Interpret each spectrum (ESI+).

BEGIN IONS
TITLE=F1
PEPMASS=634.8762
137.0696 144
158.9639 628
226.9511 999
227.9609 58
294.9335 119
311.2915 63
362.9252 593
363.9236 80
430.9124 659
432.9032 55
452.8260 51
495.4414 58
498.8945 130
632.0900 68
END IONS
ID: Reads as inorganic or metal-containing ion. Confidence 0.80. Retention 758 s.

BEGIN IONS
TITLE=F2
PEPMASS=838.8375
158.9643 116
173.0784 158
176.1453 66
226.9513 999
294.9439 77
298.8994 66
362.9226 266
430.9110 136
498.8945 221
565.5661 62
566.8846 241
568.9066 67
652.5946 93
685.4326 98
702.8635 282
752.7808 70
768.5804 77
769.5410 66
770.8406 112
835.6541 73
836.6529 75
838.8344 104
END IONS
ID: Probably not a sample metabolite as such: salt cluster ion, C12H8O20F6Na11+. Confidence 0.77. Retention 759 s.

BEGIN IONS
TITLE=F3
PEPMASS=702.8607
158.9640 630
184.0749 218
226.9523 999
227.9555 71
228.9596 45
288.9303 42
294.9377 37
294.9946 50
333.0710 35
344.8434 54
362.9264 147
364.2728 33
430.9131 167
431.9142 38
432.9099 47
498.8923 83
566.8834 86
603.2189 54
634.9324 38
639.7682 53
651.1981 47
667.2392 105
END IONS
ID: Probably not a sample metabolite as such: salt cluster ion, C10H6O16F6Na9+. A better scan would help confirm this. Confidence 0.89. Retention 761 s.

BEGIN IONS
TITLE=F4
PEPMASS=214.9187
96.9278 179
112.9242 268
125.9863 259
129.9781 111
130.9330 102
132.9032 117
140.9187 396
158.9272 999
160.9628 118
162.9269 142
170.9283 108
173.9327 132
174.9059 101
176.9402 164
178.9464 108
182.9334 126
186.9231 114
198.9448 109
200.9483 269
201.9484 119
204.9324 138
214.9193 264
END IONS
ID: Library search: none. No formula scored well. Mass differences fit CO to 186.9231, CO2 to 170.9283, C2H2O3 to 140.9187. Retention 763 s.

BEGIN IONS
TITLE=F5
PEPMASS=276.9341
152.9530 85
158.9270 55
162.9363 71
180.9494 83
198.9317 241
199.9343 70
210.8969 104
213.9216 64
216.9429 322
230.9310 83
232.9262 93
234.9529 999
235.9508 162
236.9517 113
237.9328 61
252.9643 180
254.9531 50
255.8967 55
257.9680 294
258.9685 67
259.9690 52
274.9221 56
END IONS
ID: Reads as inorganic or metal-containing ion. Confidence 0.80. Retention 770 s.

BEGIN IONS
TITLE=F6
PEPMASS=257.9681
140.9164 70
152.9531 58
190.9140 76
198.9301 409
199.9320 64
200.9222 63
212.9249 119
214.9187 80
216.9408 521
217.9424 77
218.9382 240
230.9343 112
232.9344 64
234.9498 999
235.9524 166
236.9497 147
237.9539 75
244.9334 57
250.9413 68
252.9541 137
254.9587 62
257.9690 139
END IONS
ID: Reads as inorganic or metal-containing ion. Confidence 0.80. Retention 778 s.

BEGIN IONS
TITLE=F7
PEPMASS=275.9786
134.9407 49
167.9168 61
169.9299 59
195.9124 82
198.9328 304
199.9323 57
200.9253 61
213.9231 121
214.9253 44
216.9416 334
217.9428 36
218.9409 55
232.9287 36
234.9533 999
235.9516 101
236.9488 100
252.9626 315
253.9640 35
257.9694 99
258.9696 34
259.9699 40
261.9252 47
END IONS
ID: Reads as inorganic or metal-containing ion. Confidence 0.80. Retention 779 s.

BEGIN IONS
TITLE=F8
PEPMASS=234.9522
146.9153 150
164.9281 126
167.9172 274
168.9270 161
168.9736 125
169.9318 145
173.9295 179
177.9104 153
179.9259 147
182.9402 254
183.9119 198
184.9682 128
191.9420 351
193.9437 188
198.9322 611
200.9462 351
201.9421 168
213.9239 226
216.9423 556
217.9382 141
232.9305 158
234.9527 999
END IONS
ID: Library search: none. No formula scored well. Mass differences fit H2O to 216.9423, 2 H2O to 198.9322. Retention 783 s.

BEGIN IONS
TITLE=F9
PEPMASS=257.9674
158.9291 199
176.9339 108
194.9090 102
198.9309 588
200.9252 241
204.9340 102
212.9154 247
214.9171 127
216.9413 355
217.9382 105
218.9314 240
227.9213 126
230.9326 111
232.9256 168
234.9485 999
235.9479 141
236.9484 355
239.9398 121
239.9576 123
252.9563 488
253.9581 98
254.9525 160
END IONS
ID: Reads as inorganic or metal-containing ion. Confidence 0.80. Retention 802 s.

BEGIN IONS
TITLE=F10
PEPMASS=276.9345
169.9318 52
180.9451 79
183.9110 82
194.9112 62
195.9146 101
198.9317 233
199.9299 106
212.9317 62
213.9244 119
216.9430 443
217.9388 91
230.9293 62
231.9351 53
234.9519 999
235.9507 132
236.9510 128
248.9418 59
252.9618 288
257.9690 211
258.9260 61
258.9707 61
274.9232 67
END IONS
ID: Reads as inorganic or metal-containing ion. Confidence 0.80. Retention 804 s.

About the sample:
Instrument: maXis
Time: month 3 (visit 3)
Clinical group: chronic periodontitis
Method: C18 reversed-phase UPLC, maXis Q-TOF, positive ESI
Data set: Periodontitis
Keywords: periodontitis
Accession: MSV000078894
